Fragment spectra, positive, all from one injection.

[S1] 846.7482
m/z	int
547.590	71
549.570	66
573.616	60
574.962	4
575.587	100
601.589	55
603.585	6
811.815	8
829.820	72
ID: Composition C53H100NO6+; not identified further. A better scan would help confirm this. Elutes at 68.9 min.

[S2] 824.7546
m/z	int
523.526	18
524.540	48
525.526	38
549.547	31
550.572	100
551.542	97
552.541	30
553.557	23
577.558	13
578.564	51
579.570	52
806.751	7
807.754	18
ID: Ion formula probably C51H100NO6+. The selected precursor is its M+2 isotope peak. Elutes at 69.7 min.

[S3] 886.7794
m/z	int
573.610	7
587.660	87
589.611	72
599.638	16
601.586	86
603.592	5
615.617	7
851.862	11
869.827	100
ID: Ion formula probably C56H104NO6+. Much of the strong signal is not assigned to this ion. Elutes at 69.5 min.

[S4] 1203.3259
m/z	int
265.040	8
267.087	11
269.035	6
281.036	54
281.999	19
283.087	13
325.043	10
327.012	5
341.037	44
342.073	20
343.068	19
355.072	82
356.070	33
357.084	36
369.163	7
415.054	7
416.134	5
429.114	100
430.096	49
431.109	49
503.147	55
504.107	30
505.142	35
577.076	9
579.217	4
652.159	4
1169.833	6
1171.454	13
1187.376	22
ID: Likely siloxane background ion. A better scan would help confirm this. Elutes at 68.8 min.

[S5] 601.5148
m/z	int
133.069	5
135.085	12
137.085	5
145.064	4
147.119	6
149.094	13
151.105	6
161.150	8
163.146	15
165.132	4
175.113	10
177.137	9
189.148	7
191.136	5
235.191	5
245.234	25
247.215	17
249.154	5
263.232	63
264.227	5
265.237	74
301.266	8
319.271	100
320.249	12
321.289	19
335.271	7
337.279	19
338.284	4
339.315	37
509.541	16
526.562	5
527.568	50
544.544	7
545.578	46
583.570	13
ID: Ion formula probably C39H69O4+. A better scan would help confirm this. Much of the strong signal is not assigned to this ion. Elutes at 69.1 min.

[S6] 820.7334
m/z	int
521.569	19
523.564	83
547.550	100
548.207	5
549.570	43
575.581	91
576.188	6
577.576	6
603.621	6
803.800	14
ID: Composition C51H98NO6+; not identified further. A better scan would help confirm this. Elutes at 69.0 min.

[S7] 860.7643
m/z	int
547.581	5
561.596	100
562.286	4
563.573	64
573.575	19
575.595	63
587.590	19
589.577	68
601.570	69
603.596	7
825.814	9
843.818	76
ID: Ion formula probably C54H102NO6+. Elutes at 69.3 min.
Assigned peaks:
547.581 = C38H75O+
561.596 = C39H77O+
563.573 = C38H75O2+

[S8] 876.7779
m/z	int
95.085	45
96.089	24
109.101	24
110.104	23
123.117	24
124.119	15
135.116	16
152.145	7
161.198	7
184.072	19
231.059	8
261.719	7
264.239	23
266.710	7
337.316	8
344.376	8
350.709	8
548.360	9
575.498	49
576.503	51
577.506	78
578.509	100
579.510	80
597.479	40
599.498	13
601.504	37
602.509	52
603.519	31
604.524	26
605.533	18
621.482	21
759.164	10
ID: Fragments with one fitting formula: 135.116 C10H15+, 123.117 C9H15+, 109.101 C8H13+, 95.085 C7H11+. Formula: undetermined. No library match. Elutes at 69.2 min.

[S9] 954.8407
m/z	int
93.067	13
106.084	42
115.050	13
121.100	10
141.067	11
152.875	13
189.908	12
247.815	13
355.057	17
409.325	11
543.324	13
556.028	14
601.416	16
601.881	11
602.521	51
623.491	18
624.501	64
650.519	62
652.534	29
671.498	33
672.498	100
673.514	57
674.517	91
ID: Ion formula probably C61H112NO6+. Elutes at 69.0 min.

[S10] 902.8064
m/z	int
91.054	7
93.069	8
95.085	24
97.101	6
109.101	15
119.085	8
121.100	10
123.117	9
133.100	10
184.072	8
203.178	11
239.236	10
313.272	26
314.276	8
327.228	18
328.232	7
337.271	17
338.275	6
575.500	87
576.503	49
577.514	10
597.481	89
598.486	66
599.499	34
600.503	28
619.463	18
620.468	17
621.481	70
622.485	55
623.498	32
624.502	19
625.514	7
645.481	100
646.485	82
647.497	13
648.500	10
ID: Fragments with one fitting formula: 133.100 C10H13+, 123.117 C9H15+, 121.100 C9H13+, 119.085 C9H11+, 109.101 C8H13+, 97.101 C7H13+, 95.085 C7H11+, 93.069 C7H9+, 91.054 C7H7+. Formula: undetermined. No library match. Elutes at 69.0 min.

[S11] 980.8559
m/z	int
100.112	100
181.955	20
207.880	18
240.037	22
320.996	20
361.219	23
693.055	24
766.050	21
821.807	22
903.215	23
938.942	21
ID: Ion formula probably C63H114NO6+. Elutes at 69.1 min.

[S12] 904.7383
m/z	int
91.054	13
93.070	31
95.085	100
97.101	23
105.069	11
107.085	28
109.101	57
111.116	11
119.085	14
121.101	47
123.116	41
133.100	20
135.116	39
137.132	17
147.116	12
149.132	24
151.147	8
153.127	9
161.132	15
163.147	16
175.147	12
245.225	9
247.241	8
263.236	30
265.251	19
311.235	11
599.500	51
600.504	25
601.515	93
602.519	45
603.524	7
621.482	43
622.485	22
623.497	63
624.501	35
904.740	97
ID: Fragments with one fitting formula: 163.147 C12H19+, 161.132 C12H17+, 153.127 C10H17O+, 151.147 C11H19+, 149.132 C11H17+, 147.116 C11H15+, 137.132 C10H17+, 135.116 C10H15+, 133.100 C10H13+, 123.116 C9H15+, 121.101 C9H13+, 119.085 C9H11+, 111.116 C8H15+, 109.101 C8H13+, 107.085 C8H11+, 105.069 C8H9+, 97.101 C7H13+, 95.085 C7H11+, 93.070 C7H9+, 91.054 C7H7+. Formula: undetermined. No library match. Elutes at 69.3 min.

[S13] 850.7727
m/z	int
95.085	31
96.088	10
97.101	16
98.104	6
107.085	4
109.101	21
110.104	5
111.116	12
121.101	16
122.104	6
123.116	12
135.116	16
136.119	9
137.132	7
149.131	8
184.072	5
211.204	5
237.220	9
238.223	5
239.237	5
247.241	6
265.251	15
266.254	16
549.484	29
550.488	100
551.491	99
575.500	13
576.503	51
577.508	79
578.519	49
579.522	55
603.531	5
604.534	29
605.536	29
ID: Ion formula probably C53H102NO6+. The selected precursor is its M+2 isotope peak. Elutes at 69.7 min.

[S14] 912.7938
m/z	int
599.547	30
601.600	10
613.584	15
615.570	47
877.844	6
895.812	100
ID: Composition C58H106NO6+; not identified further. A better scan would help confirm this. Much of the strong signal is not assigned to this ion. Elutes at 69.6 min.

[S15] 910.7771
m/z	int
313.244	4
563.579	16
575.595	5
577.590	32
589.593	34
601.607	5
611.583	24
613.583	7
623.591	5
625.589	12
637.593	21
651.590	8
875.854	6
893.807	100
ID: Composition C58H104NO6+; not identified further. A better scan would help confirm this. Elutes at 69.2 min.

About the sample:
Species: Mus musculus
MS platform: LTQ Orbitrap Velos Pro
This injection: material: lung; method: lipidomics LC-MS/MS positive mode, LTQ Orbitrap Velos Pro; time: 7 days
Data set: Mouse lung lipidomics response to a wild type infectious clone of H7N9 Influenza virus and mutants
